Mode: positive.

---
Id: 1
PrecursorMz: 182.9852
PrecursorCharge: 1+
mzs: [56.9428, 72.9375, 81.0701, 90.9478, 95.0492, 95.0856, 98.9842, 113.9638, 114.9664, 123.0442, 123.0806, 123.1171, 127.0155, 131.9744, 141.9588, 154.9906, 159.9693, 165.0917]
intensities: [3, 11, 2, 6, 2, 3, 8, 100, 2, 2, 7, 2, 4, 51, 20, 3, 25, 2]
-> Likely inorganic or metal-containing ion. Confidence 0.80. RT = 2.1 min

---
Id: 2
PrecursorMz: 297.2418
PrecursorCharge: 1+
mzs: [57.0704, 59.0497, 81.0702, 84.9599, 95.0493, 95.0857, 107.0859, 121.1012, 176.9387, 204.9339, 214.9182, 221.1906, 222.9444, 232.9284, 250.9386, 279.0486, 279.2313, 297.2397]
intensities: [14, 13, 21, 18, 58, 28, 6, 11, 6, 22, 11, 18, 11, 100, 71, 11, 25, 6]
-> Ion formula probably C18H33O3+. Some main peaks are unassigned, so the spectrum may be mixed. RT = 2.1 min

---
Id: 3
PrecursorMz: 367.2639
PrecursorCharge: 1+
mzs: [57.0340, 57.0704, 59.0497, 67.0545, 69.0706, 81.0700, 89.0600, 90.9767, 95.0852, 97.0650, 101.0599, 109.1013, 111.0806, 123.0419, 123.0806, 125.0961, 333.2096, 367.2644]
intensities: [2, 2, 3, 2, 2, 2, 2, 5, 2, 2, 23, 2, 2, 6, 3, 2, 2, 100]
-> Ranked ion formulas (unconfirmed): C25H35O2+, score 0.40. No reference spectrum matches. RT = 2.2 min

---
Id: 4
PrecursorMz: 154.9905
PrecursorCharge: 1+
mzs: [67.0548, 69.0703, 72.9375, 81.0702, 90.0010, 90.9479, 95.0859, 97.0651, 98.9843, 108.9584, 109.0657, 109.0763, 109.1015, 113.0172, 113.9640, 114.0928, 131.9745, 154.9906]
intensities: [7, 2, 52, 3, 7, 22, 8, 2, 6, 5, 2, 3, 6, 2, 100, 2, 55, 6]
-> Likely inorganic or metal-containing ion. Confidence 0.80. RT = 2.5 min

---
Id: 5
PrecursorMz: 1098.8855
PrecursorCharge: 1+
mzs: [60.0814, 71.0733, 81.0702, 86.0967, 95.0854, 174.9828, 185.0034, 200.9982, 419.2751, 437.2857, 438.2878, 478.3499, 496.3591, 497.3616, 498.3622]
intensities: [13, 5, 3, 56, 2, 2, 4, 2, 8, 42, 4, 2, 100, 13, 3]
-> No confident formula. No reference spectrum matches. RT = 2.7 min

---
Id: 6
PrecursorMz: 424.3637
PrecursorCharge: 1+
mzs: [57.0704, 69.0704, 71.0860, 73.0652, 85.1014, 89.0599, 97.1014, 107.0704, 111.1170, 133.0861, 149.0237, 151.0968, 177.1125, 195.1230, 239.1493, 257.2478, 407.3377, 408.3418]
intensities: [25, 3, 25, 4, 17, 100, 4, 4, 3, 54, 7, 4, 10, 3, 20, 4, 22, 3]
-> [M+NH4]+ of C22H46O6; a weak lead is Laureth-5, CCCCCCCCCCCCOCCOCCOCCOCCOCCO or something close to it. Confidence 0.61. RT = 2.7 min.
Annotated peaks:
57.0704: C4H9+
71.0860: C5H11+
73.0652: C4H9O+
85.1014: C6H13+
239.1493: C10H23O6+ (loss of C12H27N)
407.3377: C22H47O6+ (loss of NH3)
Possible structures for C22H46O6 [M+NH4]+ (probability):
Laureth-5, CCCCCCCCCCCCOCCOCCOCCOCCOCCO (61%)
CCCCCC(C)CCCCCOCCOCCOCCOCCOCCO (7%)
CCCCCCCCC(C)CCOCCOCCOCCOCCOCCO (6%)
CCCCCCC(C)CCCCOCCOCCOCCOCCOCCO (3%)
none of these (23%)

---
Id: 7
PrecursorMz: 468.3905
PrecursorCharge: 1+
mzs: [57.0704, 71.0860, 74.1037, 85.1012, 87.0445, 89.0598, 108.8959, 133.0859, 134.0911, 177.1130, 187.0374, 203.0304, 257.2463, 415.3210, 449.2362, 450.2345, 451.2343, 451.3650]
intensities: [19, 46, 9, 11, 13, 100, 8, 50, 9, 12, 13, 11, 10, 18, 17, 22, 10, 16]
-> [M+NH4]+ of C24H50O7; a weak lead is Hexaethylene glycol monododecyl ether, CCCCCCCCCCCCOCCOCCOCCOCCOCCOCCO or something close to it. Class: Organooxygen compounds. Confidence 0.52. RT = 2.7 min.
Annotated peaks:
57.0704: C4H9+
71.0860: C5H11+
85.1012: C6H13+
87.0445: C4H7O2+
257.2463: C16H33O2+
451.3650: C24H51O7+ (loss of NH3)
Possible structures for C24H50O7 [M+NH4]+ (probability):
Hexaethylene glycol monododecyl ether, CCCCCCCCCCCCOCCOCCOCCOCCOCCOCCO (33%)
none of these (67%)

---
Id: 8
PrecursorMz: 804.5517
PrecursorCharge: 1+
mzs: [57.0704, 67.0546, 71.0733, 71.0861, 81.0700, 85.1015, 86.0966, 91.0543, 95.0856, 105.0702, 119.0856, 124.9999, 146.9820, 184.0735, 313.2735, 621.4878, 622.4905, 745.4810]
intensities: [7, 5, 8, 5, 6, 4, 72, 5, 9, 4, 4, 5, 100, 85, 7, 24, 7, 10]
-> Likely formula C44H80NO8P ([M+Na]+, ion C44H80NNaO8P+). Confidence 0.76. RT = 2.9 min.
Annotated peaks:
57.0704: C4H9+
67.0546: C5H7+
71.0861: C5H11+
81.0700: C6H9+
85.1015: C6H13+
86.0966: C5H12N+
91.0543: C7H7+
95.0856: C7H11+
105.0702: C8H9+
119.0856: C9H11+
146.9820: C2H5NaO4P+
313.2735: C19H37O3+
745.4810: C41H71NaO8P+ (loss of C3H9N)
